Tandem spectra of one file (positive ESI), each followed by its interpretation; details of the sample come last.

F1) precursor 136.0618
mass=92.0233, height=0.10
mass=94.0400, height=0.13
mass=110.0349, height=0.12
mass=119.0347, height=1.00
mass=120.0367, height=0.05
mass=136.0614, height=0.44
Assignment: Tentative composition C5H6N5+. The call may need more than this one scan. Estimated probability 0.82. Eluted at 56 s.
Fragment ions: 136.0614: precursor; 119.0347: C5H3N4+ (NH3 lost); 94.0400: C4H4N3+ (CH2N2 lost); 92.0233: C4H2N3+ (CH4N2 lost)

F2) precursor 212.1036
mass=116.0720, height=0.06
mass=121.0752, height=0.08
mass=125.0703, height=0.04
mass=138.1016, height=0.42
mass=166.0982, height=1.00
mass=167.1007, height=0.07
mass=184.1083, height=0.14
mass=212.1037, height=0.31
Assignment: Likely formula C9H13N3O3 ([M+H]+, ion C9H14N3O3+). A better scan would help confirm this. Estimated probability 0.75. Eluted at 56 s.
Fragment ions: 212.1037: precursor; 184.1083: C8H14N3O2+ (CO lost); 166.0982: C8H12N3O+ (CH2O2 lost); 125.0703: C6H9N2O+ (C3H5NO2 lost); 121.0752: C7H9N2+ (C2H5NO3 lost)

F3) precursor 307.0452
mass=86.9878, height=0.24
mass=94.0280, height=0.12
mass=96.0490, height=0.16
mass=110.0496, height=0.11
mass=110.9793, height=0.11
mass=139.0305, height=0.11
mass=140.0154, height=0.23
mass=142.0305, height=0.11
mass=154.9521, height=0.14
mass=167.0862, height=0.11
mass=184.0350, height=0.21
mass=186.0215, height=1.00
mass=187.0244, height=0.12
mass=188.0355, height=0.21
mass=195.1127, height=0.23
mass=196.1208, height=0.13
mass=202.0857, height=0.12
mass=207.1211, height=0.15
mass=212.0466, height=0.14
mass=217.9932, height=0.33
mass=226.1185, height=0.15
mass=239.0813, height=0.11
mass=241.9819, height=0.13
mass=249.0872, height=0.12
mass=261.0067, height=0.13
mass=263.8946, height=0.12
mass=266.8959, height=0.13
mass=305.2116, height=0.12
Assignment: Not annotated. Eluted at 94 s.

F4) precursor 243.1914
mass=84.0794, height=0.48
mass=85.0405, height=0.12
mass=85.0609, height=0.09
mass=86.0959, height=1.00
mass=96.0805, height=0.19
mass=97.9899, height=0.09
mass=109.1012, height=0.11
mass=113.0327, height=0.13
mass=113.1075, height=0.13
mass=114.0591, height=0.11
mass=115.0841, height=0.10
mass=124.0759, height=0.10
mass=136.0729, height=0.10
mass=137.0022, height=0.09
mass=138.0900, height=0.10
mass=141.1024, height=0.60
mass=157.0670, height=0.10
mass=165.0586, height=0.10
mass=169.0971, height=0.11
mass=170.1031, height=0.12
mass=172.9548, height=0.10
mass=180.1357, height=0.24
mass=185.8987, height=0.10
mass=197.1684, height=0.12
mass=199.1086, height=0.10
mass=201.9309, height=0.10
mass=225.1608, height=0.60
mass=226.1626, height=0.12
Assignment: Low-mass fragments fit 170.1031 C6H12N5O+. Eluted at 98 s.

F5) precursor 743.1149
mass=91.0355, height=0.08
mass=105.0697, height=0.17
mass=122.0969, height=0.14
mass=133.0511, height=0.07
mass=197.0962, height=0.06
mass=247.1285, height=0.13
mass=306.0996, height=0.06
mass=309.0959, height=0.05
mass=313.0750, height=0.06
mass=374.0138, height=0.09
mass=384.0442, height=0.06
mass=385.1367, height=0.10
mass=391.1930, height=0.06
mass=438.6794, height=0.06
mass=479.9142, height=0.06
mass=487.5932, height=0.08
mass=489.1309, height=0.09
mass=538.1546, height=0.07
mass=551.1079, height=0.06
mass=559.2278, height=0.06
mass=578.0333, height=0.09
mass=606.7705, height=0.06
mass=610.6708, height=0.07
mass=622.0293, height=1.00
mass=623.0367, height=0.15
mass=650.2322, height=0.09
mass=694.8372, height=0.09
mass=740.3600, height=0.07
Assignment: Low-mass fragments fit 133.0511 C6H5N4+, 122.0969 C8H12N+, 105.0697 C8H9+. Eluted at 86 s.

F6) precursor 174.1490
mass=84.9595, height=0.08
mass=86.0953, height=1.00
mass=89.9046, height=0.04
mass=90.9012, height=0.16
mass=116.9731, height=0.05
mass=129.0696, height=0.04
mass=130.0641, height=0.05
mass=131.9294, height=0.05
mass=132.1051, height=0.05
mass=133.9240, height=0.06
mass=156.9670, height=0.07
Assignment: The ion is C9H20NO2+. A better scan would help confirm this. Eluted at 156 s.

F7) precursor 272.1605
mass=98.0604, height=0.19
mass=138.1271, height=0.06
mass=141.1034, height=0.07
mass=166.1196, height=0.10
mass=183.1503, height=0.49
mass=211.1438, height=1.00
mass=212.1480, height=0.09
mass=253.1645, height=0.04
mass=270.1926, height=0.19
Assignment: Tentative composition C12H22N3O4+. This ion alone may not settle the call. Estimated probability 0.70. Eluted at 119 s.
Fragment ions: 211.1438: C11H19N2O2+ (CH3NO2 lost); 166.1196: C5H16N3O3+ (C7H6O lost); 138.1271: C9H16N+ (C3H6N2O4 lost); 98.0604: C5H8NO+ (C7H14N2O3 lost)

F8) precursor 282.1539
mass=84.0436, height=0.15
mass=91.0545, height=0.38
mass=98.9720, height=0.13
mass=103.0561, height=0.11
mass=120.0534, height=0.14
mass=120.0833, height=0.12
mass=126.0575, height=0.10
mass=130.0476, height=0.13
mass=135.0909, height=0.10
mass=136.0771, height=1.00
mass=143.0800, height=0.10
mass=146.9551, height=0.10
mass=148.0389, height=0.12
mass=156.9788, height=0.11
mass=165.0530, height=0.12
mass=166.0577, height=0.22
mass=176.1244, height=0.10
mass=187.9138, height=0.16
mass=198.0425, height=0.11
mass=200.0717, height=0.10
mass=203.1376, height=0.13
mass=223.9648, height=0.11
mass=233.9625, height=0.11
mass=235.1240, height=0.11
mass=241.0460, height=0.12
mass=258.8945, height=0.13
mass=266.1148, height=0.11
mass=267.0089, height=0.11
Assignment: Low-mass fragments fit 91.0545 C7H7+. Eluted at 90 s.

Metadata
Source given for the study: multiple bacteria species
MS platform: maXis
Study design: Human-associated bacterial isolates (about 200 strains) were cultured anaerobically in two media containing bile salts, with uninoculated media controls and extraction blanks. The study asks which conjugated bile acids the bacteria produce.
Medium: fecal culture medium with bile salts
Method: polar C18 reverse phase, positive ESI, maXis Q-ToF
Extract: methanol
Material: bacterial culture
Strain: Clostridiales bacterium 4_1_37FAA
Time: 72 h anaerobic incubation
Study: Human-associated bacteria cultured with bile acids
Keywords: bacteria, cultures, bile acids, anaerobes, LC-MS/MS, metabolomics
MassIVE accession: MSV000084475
